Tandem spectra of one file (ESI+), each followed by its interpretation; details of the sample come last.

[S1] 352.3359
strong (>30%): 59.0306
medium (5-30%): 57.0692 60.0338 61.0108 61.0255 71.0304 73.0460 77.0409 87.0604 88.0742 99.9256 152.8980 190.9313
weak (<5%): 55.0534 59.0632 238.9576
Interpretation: By mass alone: 88.0742 C4H10NO+, 57.0692 C4H9+. It comes off at 17.1 min.

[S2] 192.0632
strong (>30%): 65.0373 [C5H5+ (C5H5NO3 lost)] 72.9367 93.0320 [C6H5O+ (C4H5NO2 lost)] 120.0429 [C7H6NO+ (C3H4O2 lost)]
medium (5-30%): 51.9404 56.9635 58.9594 59.0316 66.0411 70.9548 77.0377 [C6H5+ (C4H5NO3 lost)] 78.0417 92.0480 [C6H6N+ (C4H4O3 lost)] 92.9476 100.9714 106.0723 107.0474 [C7H7O+ (C3H3NO2 lost)] 120.9508 121.0270 [C7H5O2+ (C3H5NO lost)] 133.0485 134.8889 138.8973 139.0925 147.9777 174.9801
weak (<5%): 65.0615 114.0244
Interpretation: C10H10NO3+; most likely C10H9NO3 as [M+H]+. No structure assigned. A better scan would help confirm this. Estimated probability 0.71. It comes off at 16.7 min.

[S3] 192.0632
strong (>30%): 121.0271 [C7H5O2+ (C3H5NO lost)] 162.0549
medium (5-30%): 58.9586 66.0407 81.0708 84.9587 89.0571 91.0531 [C7H7+ (C3H3NO3 lost)] 92.0474 93.0322 [C6H5O+ (C4H5NO2 lost)] 102.0328 [C7H4N+ (C3H6O3 lost)] 104.9573 107.0478 [C7H7O+ (C3H3NO2 lost)] 108.0508 120.0411 120.0781 122.0297 123.0770 133.9023 135.0411 151.0753 170.9127 186.9331 192.0611
Interpretation: Ion formula probably C10H10NO3+. A better scan would help confirm this. Estimated probability 0.90. It comes off at 17.0 min.

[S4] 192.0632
strong (>30%): 56.9638 58.9589 65.0372 [C5H5+ (C5H5NO3 lost)] 70.0648 72.9376 77.0384 [C6H5+ (C4H5NO3 lost)] 93.0333 [C6H5O+ (C4H5NO2 lost)] 120.0435 [C7H6NO+ (C3H4O2 lost)] 121.0273 [C7H5O2+ (C3H5NO lost)] 134.0576
medium (5-30%): 51.0213 66.0429 70.0971 76.0166 79.0532 [C6H7+ (C4H3NO3 lost)] 102.0319 121.0586 132.8992
weak (<5%): 65.0715 121.0877
Interpretation: Ion formula probably C10H10NO3+. Estimated probability 0.72. It comes off at 17.1 min.

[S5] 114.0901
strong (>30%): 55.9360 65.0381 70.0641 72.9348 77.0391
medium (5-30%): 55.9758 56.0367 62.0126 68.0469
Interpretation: C6H12NO+; most likely C6H11NO as [M+H]+. No structure assigned. Much of the strong signal is not assigned to this ion. It comes off at 16.7 min.

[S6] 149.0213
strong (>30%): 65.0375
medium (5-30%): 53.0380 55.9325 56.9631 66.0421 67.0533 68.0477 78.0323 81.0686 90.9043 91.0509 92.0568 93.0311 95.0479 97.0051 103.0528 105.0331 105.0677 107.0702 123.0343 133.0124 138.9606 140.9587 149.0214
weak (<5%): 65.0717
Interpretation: Ion formula C8H5O3+; adduct and structure open. A better scan would help confirm this. Much of the strong signal is not assigned to this ion. It comes off at 16.9 min.

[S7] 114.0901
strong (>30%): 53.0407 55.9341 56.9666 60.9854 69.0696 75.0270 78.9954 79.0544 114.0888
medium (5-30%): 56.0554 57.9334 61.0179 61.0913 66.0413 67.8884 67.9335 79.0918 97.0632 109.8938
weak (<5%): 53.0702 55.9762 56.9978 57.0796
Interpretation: Neutral losses: NH3 to 97.0632, CH3NO to 69.0696. By mass alone: 69.0696 C5H9+. It comes off at 17.1 min.

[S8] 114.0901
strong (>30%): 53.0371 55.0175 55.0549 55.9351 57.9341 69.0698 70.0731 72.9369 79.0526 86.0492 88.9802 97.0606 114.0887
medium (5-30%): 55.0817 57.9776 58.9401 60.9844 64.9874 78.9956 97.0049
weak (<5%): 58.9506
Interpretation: Neutral losses: H2O + NH3 to 79.0526, CH3NO to 69.0698, C3H9N to 55.0175. By mass alone: 69.0698 C5H9+, 55.0175 C3H3O+. It comes off at 16.9 min.

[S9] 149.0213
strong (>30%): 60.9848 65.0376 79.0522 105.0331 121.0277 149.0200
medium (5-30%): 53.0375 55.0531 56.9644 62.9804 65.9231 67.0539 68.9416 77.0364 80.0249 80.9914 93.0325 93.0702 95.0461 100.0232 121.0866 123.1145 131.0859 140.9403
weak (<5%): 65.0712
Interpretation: Ion formula probably C8H5O3+. A better scan would help confirm this. Much of the strong signal is not assigned to this ion. It comes off at 16.8 min.

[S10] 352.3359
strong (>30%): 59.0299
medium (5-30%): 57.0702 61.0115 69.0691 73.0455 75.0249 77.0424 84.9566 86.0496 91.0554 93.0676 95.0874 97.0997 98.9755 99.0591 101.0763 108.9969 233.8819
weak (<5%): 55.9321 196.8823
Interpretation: By mass alone: 97.0997 C7H13+, 69.0691 C5H9+, 57.0702 C4H9+. It comes off at 17.0 min.

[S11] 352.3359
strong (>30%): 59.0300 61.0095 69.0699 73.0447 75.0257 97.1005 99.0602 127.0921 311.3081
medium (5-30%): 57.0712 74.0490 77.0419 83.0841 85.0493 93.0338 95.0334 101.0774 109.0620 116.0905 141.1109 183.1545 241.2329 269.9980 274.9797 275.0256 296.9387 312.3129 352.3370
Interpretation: By mass alone: 97.1005 C7H13+, 95.0334 C3H3N4+, 83.0841 C6H11+, 69.0699 C5H9+. It comes off at 16.7 min.

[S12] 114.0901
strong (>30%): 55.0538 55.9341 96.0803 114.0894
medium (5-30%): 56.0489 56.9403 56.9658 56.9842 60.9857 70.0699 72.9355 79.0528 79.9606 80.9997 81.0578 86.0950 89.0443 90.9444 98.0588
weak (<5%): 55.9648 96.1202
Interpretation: C6H12NO+; most likely C6H11NO as [M+H]+. No structure assigned. It comes off at 16.8 min.

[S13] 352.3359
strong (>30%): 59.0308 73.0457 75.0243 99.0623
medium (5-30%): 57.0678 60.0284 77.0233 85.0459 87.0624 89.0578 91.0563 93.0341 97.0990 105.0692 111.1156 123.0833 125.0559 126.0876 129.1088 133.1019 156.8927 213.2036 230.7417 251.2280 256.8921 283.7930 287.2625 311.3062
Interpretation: By mass alone: 111.1156 C8H15+, 105.0692 C8H9+, 77.0233 C2H5O3+. It comes off at 16.6 min.

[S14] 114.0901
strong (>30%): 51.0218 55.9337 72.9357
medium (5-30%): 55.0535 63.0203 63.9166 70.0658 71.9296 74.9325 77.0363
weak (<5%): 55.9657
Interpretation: Ion formula probably C6H12NO+. Much of the strong signal is not assigned to this ion. It comes off at 17.0 min.

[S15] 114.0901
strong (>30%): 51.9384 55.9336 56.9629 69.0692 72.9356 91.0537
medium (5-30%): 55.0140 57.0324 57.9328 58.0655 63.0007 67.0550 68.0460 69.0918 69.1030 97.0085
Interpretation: C6H12NO+; most likely C6H11NO as [M+H]+. No structure assigned. Much of the strong signal is not assigned to this ion. It comes off at 16.7 min.

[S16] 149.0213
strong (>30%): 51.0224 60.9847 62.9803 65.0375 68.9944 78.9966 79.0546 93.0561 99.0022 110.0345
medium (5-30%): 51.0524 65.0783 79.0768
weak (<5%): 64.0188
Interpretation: Ion formula probably C8H5O3+. A better scan would help confirm this. Much of the strong signal is not assigned to this ion. It comes off at 16.9 min.

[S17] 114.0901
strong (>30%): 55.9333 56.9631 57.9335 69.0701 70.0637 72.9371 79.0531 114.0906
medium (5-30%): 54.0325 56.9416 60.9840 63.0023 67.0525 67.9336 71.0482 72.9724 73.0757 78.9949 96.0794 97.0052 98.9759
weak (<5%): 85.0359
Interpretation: C6H12NO+; most likely C6H11NO as [M+H]+. No structure assigned. Much of the strong signal is not assigned to this ion. It comes off at 17.0 min.

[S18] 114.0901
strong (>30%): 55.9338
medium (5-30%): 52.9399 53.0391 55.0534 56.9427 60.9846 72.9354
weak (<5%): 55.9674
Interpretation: Reads as inorganic or metal-containing ion. Estimated probability 0.80. It comes off at 16.9 min.

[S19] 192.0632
strong (>30%): 65.0383 [C5H5+ (C5H5NO3 lost)] 121.0270 [C7H5O2+ (C3H5NO lost)]
medium (5-30%): 53.0387 [C4H5+ (C6H5NO3 lost)] 56.9643 58.0647 58.9590 59.0719 65.0724 69.0669 72.9356 77.0374 [C6H5+ (C4H5NO3 lost)] 102.9259 103.0353 107.0480 [C7H7O+ (C3H3NO2 lost)] 117.0695 [C9H9+ (CHNO3 lost)] 120.0418 120.9514 150.9100 174.9785
weak (<5%): 138.0938
Interpretation: Ion formula probably C10H10NO3+. Estimated probability 0.85. It comes off at 16.6 min.

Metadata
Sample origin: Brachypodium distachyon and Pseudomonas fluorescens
Instrument: 6520 Quadrupole Time-of-Flight LC/MS
Sample metadata: material: plant growth solution; strain: Bd21 and SBW25
Data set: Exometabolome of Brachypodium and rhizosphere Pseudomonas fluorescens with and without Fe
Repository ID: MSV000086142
